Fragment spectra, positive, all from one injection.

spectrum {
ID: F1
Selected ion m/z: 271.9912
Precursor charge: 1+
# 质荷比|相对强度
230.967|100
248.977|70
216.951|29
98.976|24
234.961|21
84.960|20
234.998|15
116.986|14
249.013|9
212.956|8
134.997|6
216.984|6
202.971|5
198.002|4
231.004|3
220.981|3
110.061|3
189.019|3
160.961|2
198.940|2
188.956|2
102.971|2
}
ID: Reads as inorganic or metal-containing ion. (p = 0.80). Eluted at 0.5 min.

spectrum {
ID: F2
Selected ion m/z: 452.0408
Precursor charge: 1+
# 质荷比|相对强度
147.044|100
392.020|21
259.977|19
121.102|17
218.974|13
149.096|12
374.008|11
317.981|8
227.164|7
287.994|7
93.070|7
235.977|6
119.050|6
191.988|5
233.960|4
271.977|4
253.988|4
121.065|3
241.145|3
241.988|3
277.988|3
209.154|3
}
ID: Precursor loses C2H4O2 to 392.020. Low-mass fragments fit 121.102 C9H13+, 93.070 C7H9+. Eluted at 3.6 min.

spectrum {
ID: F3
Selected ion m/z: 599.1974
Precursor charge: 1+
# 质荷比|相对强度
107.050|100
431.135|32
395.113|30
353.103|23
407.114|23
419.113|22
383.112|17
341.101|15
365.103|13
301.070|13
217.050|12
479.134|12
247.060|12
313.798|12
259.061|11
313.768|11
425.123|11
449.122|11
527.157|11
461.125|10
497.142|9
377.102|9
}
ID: Likely Phloretin + C-Hex, C-Hex, O=C(CCc1ccc(O)cc1)c1c(O)c(C2OC(CO)C(O)C(O)C2O)c(O)c(C2OC(CO)C(O)C(O)C2O)c1O (C27H34O15, [M+H]+). Likely class: Linear 1,3-diarylpropanoids. (p = 0.73). Eluted at 4.0 min.
Peaks: m/z 107.050 C7H7O+ hydroxybenzyl | m/z 217.050 C12H9O4+ | m/z 247.060 C13H11O5+ | m/z 259.061 C14H11O5+ | m/z 341.101 C19H17O6+ | m/z 419.113 C24H19O7+ | m/z 431.135 C22H23O9+ | m/z 449.122 C25H21O8+ | m/z 479.134 C26H23O9+ | m/z 527.157 C27H27O11+ (H8O4 lost)
Ranked candidates for C27H34O15 [M+H]+: Phloretin + C-Hex, C-Hex, O=C(CCc1ccc(O)cc1)c1c(O)c(C2OC(CO)C(O)C(O)C2O)c(O)c(C2OC(CO)C(O)C(O)C2O)c1O (0.73) | O=C(CCc1cc(C2OC(CO)C(O)C(O)C2O)c(O)c(C2OC(CO)C(O)C(O)C2O)c1)c1c(O)cc(O)cc1O (0.04) | none of these (0.23)

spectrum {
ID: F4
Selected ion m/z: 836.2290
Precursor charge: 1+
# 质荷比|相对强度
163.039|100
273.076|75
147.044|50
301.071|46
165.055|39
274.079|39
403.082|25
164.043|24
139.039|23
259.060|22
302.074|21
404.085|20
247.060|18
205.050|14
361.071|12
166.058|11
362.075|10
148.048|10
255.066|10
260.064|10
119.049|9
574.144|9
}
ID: Tentatively Oc1ccc(C2c3c4c(c(O)c(C5c6ccc(O)cc6OC(c6ccc(O)c(O)c6)C5O)c3OC(c3ccc(O)c(O)c3)C2O)CC(O)C(c2ccc(O)c(O)c2)O4)c(O)c1 or a related isomer (C45H38O16, [M+H]+). Likely class: Flavonoids. What was isolated is the M+1 isotope of that ion. (p = 0.51). Eluted at 4.4 min.

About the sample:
Species: Psychotria insularum
Acquired on: Q Exactive
Preparation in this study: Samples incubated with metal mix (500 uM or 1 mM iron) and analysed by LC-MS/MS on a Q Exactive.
This injection: material: leaf extract; dose: 1 mM; treatment: metal mix with iron, 1 mM
Title: 10142020 Fe binding compounds
Tags: psychotria insularum, leaf extract, iron-binding, flavonol glycosides
Accession: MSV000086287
